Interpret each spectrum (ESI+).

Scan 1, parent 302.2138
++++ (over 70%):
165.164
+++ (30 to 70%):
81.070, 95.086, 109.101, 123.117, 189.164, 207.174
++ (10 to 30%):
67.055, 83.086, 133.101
Tentative composition C16H32NO2S+. Retention time: 330 s.
Fragment ions: 207.174: C14H23O+ loss of C2H9NOS | 189.164: C14H21+ loss of C2H11NO2S | 165.164: C12H21+ loss of C4H11NO2S | 123.117: C9H15+ loss of C7H17NO2S | 109.101: C8H13+ loss of C8H19NO2S | 95.086: C7H11+ | 83.086: C6H11+ | 81.070: C6H9+ | 67.055: C5H7+

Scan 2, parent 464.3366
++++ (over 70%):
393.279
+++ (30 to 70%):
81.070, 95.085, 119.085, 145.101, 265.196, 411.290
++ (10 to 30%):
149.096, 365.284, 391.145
Tentative composition C27H46NO5+. Retention time: 330 s.
Fragment ions: 411.290: C27H39O3+ loss of 2 H2O + NH3 | 393.279: C27H37O2+ loss of H9NO3 | 365.284: C26H37O+ loss of CH9NO4 | 149.096: C10H13O+ | 145.101: C11H13+ | 119.085: C9H11+ | 95.085: C7H11+ | 81.070: C6H9+

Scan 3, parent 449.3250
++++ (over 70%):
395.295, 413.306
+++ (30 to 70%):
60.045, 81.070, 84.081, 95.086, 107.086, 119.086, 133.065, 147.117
Losses from the precursor: 3 H2O to 395.295. Small ions: 147.117 C11H15+, 119.086 C9H11+, 107.086 C8H11+, 95.086 C7H11+, 84.081 C5H10N+, 81.070 C6H9+, 60.045 C2H6NO+. Retention time: 331 s.

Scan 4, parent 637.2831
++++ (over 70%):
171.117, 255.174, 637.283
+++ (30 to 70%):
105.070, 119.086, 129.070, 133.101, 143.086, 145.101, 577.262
Tentative composition C30H46NaO13+. Retention time: 331 s.
Fragment ions: 637.283: C30H46NaO13+ precursor | 577.262: C28H42NaO11+ loss of C2H4O2 | 255.174: C18H23O+ | 171.117: C13H15+ | 145.101: C11H13+ | 143.086: C11H11+ | 129.070: C10H9+ | 119.086: C9H11+ | 105.070: C8H9+

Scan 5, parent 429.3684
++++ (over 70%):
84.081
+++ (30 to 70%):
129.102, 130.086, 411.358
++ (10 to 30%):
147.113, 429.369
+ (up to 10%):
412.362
Tentatively 6-amino-2-(12-hydroxyoctadecanoylamino)hexanoic acid, CCCCCCC(O)CCCCCCCCCCC(=O)NC(CCCCN)C(=O)O or a related isomer (C24H48N2O4, [M+H]+). Likely class: Carboxylic acids and derivatives. Retention time: 332 s.
Fragment ions: 429.369: C24H49N2O4+ precursor | 411.358: C24H47N2O3+ loss of H2O | 147.113: C6H15N2O2+ | 130.086: C6H12NO2+ | 129.102: C6H13N2O+ | 84.081: C5H10N+
Structure candidates for C24H48N2O4 [M+H]+, most likely first: 26% 6-amino-2-(12-hydroxyoctadecanoylamino)hexanoic acid, CCCCCCC(O)CCCCCCCCCCC(=O)NC(CCCCN)C(=O)O | 3% CCCCCCC(O)CCCCCCCCCCC(=O)NCCCCC(N)C(=O)O (in silico) | 71% other

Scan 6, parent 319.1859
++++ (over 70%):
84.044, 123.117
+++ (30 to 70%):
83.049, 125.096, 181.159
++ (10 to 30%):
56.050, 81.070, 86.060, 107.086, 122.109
Ion C14H27N2O6+, likely [M+NH4]+ of C14H23NO6; structure open. Likely class: Fatty Acyls. Another ion of the same compound would help confirm this. Retention time: 332 s.
Fragment ions: 181.159: C12H21O+ loss of C2H6N2O5 | 125.096: C8H13O+ loss of C6H14N2O5 | 123.117: C9H15+ loss of C5H12N2O6 | 107.086: C8H11+ | 86.060: C4H8NO+ | 84.044: C4H6NO+ | 83.049: C5H7O+ | 81.070: C6H9+ | 56.050: C3H6N+

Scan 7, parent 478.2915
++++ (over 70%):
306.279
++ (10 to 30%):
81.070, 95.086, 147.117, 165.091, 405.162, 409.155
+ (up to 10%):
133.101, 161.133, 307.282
Tentatively GP-NAE 18:2, CCCCCC=CCC=CCCCCCCCC(=O)NCCOP(=O)(O)OCC(O)CO or a related isomer (C23H44NO7P, [M+H]+). Retention time: 333 s.
Fragment ions: 306.279: C20H36NO+ loss of C3H9O6P | 165.091: C10H13O2+ | 161.133: C12H17+ | 147.117: C11H15+ | 95.086: C7H11+ | 81.070: C6H9+
Structure candidates for C23H44NO7P [M+H]+, most likely first: 53% GP-NAE 18:2, CCCCCC=CCC=CCCCCCCCC(=O)NCCOP(=O)(O)OCC(O)CO | 47% other

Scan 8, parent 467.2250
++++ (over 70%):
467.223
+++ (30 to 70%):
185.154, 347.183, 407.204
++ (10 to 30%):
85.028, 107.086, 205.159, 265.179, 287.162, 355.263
Ion C22H36NaO9+, likely [M+Na]+ of C22H36O9; structure open. Retention time: 334 s.
Fragment ions: 467.223: C22H36NaO9+ precursor | 407.204: C20H32NaO7+ loss of C2H4O2 | 347.183: C18H28NaO5+ loss of C4H8O4 | 287.162: C16H24NaO3+ loss of C6H12O6 | 265.179: C16H25O3+ | 205.159: C14H21O+ | 185.154: C11H21O2+ | 107.086: C8H11+ | 85.028: C4H5O2+

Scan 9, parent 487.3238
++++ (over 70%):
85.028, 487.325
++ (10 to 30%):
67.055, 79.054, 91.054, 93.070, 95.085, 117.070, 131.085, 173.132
Small ions: 173.132 C13H17+, 131.085 C10H11+, 117.070 C9H9+, 95.085 C7H11+, 93.070 C7H9+, 91.054 C7H7+, 85.028 C4H5O2+, 79.054 C6H7+, 67.055 C5H7+. Retention time: 334 s.

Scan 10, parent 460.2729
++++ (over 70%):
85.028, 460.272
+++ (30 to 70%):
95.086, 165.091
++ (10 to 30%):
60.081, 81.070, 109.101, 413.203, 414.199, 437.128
Tentative composition C23H42NO6S+. Retention time: 335 s.
Fragment ions: 460.272: C23H42NO6S+ precursor | 165.091: C10H13O2+ | 109.101: C8H13+ | 95.086: C7H11+ | 85.028: C4H5O2+ | 81.070: C6H9+ | 60.081: C3H10N+

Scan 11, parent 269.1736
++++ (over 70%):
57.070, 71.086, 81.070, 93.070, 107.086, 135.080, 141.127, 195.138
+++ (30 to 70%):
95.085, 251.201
Small ions: 135.080 C9H11O+, 107.086 C8H11+, 95.085 C7H11+, 93.070 C7H9+, 81.070 C6H9+, 71.086 C5H11+, 57.070 C4H9+. Retention time: 335 s.

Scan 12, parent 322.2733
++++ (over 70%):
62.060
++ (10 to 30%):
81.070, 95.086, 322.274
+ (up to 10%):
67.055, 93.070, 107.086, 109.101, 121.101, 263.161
Tentatively the lipid NAE 18:3 (C20H35NO2, [M+H]+). Retention time: 335 s.
Fragment ions: 322.274: C20H36NO2+ precursor | 121.101: C9H13+ | 109.101: C8H13+ | 107.086: C8H11+ | 95.086: C7H11+ | 93.070: C7H9+ | 81.070: C6H9+ | 67.055: C5H7+ | 62.060: C2H8NO+

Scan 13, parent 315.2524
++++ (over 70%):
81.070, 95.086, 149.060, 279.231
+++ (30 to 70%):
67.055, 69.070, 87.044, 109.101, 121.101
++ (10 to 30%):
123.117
Losses from the precursor: 2 H2O to 279.231. Small ions: 123.117 C9H15+, 109.101 C8H13+, 95.086 C7H11+, 87.044 C4H7O2+, 81.070 C6H9+, 69.070 C5H9+, 67.055 C5H7+. Retention time: 336 s.

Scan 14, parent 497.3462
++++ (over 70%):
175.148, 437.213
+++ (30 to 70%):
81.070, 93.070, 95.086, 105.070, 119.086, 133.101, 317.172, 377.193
Tentative composition C28H49O7+. Another ion of the same compound would help confirm this. Retention time: 337 s.
Fragment ions: 175.148: C13H19+ | 119.086: C9H11+ | 105.070: C8H9+ | 95.086: C7H11+ | 93.070: C7H9+ | 81.070: C6H9+

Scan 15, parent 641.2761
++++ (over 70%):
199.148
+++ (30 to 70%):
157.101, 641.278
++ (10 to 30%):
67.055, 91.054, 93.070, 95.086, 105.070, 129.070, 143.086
Formula candidates: C26H45N2O16+, score 0.51; C38H41O9+, score 0.15. If C26H45N2O16+: fragment formulas: 199.148 C15H19+, 157.101 C12H13+, 143.086 C11H11+, 129.070 C10H9+, 105.070 C8H9+, 95.086 C7H11+, 93.070 C7H9+, 91.054 C7H7+, 67.055 C5H7+. Retention time: 337 s.

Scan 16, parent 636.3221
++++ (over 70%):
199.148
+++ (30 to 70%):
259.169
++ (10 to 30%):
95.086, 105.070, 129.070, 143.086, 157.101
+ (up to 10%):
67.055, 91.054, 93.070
Formula candidates: C29H50NO14+, score 0.67. The first would be C29H46O14 as [M+NH4]+. If C29H50NO14+: peaks explained: 259.169 C17H23O2+, 199.148 C15H19+, 157.101 C12H13+, 143.086 C11H11+, 129.070 C10H9+, 105.070 C8H9+, 95.086 C7H11+, 93.070 C7H9+, 91.054 C7H7+, 67.055 C5H7+. Retention time: 337 s.

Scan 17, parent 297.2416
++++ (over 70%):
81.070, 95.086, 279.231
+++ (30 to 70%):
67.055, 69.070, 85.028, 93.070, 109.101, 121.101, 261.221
Tentatively the lipid FA 18:2;O (C18H32O3, [M+H]+). Retention time: 338 s.
Fragment ions: 279.231: C18H31O2+ loss of H2O | 261.221: C18H29O+ loss of 2 H2O | 121.101: C9H13+ loss of C9H20O3 | 109.101: C8H13+ loss of C10H20O3 | 95.086: C7H11+ | 93.070: C7H9+ | 85.028: C4H5O2+ | 81.070: C6H9+ | 69.070: C5H9+ | 67.055: C5H7+

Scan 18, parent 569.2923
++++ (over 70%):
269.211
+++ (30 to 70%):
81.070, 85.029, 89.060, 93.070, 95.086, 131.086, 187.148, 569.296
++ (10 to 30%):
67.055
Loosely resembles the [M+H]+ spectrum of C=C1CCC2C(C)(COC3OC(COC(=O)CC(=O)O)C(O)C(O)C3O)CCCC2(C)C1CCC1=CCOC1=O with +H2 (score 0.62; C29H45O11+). Formula candidates: C29H45O11+, score 0.17; C27H46NaO11+, score 0.10. Small ions: 131.086 C10H11+, 95.086 C7H11+, 93.070 C7H9+, 89.060 C4H9O2+, 85.029 C4H5O2+, 81.070 C6H9+, 67.055 C5H7+. Retention time: 338 s.

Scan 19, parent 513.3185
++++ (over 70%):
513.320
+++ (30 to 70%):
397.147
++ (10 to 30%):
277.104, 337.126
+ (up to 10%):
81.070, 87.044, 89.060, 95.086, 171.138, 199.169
Tentative composition C29H46NaO6+. Another ion of the same compound would help confirm this. Retention time: 339 s.
Fragment ions: 513.320: C29H46NaO6+ precursor | 277.104: C13H18NaO5+ | 199.169: C12H23O2+ | 171.138: C10H19O2+ | 95.086: C7H11+ | 87.044: C4H7O2+ | 81.070: C6H9+

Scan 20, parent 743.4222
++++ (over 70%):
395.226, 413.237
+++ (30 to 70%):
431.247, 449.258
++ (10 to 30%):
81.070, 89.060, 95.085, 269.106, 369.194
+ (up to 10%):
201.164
Tentative composition C36H64NaO14+. Another ion of the same compound would help confirm this. Retention time: 340 s.
Fragment ions: 431.247: C18H39O11+ | 413.237: C18H37O10+ | 395.226: C18H35O9+ | 201.164: C15H21+ | 95.085: C7H11+ | 89.060: C4H9O2+ | 81.070: C6H9+

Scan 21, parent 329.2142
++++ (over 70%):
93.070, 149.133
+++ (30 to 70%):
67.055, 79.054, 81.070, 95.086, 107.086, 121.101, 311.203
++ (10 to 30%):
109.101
Formula candidates: C18H33O3S+, score 0.67. If C18H33O3S+: fragment formulas: 311.203 C18H31O2S+, 149.133 C11H17+, 121.101 C9H13+, 109.101 C8H13+, 107.086 C8H11+, 95.086 C7H11+, 93.070 C7H9+, 81.070 C6H9+, 79.054 C6H7+, 67.055 C5H7+. Losses from the precursor: H2O to 311.203. Retention time: 340 s.

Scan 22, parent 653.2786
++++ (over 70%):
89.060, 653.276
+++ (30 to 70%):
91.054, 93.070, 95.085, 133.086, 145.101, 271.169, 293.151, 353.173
Small ions: 145.101 C11H13+, 95.085 C7H11+, 93.070 C7H9+, 91.054 C7H7+, 89.060 C4H9O2+. Retention time: 341 s.

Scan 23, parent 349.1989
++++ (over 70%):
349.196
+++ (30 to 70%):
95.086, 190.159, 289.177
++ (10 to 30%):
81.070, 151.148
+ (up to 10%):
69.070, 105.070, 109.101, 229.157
Losses from the precursor: C2H4O2 to 289.177. Small ions: 151.148 C11H19+, 109.101 C8H13+, 105.070 C8H9+, 95.086 C7H11+, 81.070 C6H9+, 69.070 C5H9+. Retention time: 341 s.

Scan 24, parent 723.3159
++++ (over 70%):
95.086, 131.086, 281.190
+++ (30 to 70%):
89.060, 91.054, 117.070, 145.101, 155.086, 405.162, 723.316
Tentative composition C34H52NaO15+. Another ion of the same compound would help confirm this. Retention time: 342 s.
Fragment ions: 723.316: C34H52NaO15+ precursor | 405.162: C14H29O13+ | 281.190: C20H25O+ | 155.086: C12H11+ | 145.101: C11H13+ | 131.086: C10H11+ | 117.070: C9H9+ | 95.086: C7H11+ | 91.054: C7H7+ | 89.060: C4H9O2+

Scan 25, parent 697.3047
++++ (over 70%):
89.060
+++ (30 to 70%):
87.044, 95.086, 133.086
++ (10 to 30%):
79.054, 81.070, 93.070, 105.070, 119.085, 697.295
Formula candidates: C34H49O15+, score 0.68; C27H54O18P+, score 0.17. The first would be C34H48O15 as [M+H]+. If C34H49O15+: main product ions: 119.085 C9H11+, 105.070 C8H9+, 95.086 C7H11+, 93.070 C7H9+, 89.060 C4H9O2+, 87.044 C4H7O2+, 81.070 C6H9+, 79.054 C6H7+. Retention time: 342 s.

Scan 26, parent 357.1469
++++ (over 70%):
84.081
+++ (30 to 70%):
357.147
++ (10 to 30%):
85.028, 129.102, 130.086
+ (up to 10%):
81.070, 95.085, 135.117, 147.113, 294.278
Formula candidates: C16H25N2O5S+, score 0.16. Small ions: 147.113 C6H15N2O2+, 135.117 C10H15+, 130.086 C6H12NO2+, 95.085 C7H11+, 85.028 C4H5O2+, 84.081 C5H10N+, 81.070 C6H9+. Retention time: 342 s.

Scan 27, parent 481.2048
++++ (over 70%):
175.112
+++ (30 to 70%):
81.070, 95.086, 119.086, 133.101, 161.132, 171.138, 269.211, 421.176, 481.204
Ion C22H34NaO10+, likely [M+Na]+ of C22H34O10; structure open. Retention time: 342 s.
Fragment ions: 481.204: C22H34NaO10+ precursor | 269.211: C16H29O3+ | 175.112: C12H15O+ | 171.138: C10H19O2+ | 161.132: C12H17+ | 119.086: C9H11+ | 95.086: C7H11+ | 81.070: C6H9+

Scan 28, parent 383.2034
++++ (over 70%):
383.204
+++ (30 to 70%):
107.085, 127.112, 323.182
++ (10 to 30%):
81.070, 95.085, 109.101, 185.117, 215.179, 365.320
Ion C18H32NaO7+, likely [M+Na]+ of C18H32O7; structure open. A better scan would help confirm this. Retention time: 343 s.
Fragment ions: 383.204: C18H32NaO7+ precursor | 323.182: C16H28NaO5+ loss of C2H4O2 | 215.179: C16H23+ loss of C2H9NaO7 | 185.117: C10H17O3+ loss of C8H15NaO4 | 127.112: C8H15O+ | 109.101: C8H13+ | 107.085: C8H11+ | 95.085: C7H11+ | 81.070: C6H9+

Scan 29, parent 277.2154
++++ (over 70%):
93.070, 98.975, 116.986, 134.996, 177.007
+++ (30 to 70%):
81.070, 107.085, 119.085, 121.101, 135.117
Small ions: 135.117 C10H15+, 121.101 C9H13+, 119.085 C9H11+, 107.085 C8H11+, 93.070 C7H9+, 81.070 C6H9+. Retention time: 343 s.

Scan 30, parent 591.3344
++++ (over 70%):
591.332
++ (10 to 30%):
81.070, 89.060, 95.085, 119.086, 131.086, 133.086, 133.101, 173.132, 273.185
Small ions: 173.132 C13H17+, 131.086 C10H11+, 119.086 C9H11+, 95.085 C7H11+, 89.060 C4H9O2+, 81.070 C6H9+. Retention time: 344 s.

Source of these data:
Source: Homo sapiens
MS platform: Q Exactive
Study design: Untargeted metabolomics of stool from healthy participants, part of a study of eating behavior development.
This injection: clinical group: healthy; extract: ethanol-water (9:1); material: stool; method: C18 RP-UHPLC, Q Exactive, positive mode
Dataset: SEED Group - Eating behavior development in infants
Keywords: Metabolomics
